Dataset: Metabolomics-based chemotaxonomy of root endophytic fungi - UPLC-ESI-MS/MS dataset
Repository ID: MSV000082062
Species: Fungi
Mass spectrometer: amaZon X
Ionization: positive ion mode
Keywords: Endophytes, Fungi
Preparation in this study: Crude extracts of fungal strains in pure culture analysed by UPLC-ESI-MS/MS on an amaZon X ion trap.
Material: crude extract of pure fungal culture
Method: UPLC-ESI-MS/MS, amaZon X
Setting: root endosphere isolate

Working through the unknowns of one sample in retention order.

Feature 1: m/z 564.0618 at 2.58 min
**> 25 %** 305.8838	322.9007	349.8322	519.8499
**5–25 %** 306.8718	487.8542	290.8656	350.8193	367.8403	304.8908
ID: Reads as inorganic or metal-containing ion.

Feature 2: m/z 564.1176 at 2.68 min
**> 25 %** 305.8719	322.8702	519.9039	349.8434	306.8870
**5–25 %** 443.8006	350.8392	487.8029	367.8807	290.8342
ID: Reads as inorganic or metal-containing ion.

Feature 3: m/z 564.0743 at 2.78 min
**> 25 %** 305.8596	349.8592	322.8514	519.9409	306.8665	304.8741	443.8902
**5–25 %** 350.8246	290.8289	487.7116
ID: Reads as inorganic or metal-containing ion.

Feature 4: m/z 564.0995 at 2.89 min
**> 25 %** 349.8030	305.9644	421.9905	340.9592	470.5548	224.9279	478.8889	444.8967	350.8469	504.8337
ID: Reads as inorganic or metal-containing ion.

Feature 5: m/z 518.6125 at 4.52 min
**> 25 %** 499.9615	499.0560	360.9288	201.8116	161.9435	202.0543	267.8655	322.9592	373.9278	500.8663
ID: Reads as inorganic or metal-containing ion.

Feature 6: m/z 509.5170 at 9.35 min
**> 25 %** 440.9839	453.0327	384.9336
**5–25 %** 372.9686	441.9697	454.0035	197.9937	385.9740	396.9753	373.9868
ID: Reads as inorganic or metal-containing ion.

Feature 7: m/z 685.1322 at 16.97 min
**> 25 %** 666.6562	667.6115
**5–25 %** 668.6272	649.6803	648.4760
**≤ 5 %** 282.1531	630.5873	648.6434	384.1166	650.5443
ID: Reads as inorganic or metal-containing ion.

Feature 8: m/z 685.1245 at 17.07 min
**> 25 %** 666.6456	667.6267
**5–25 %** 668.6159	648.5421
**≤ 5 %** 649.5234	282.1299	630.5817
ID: Reads as inorganic or metal-containing ion.

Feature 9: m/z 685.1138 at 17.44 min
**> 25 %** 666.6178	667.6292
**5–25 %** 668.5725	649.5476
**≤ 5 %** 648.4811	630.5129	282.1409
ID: Reads as inorganic or metal-containing ion.

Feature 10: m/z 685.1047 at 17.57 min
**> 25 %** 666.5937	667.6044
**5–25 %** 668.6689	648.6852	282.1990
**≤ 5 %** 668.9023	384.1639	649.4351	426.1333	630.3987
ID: Reads as inorganic or metal-containing ion.
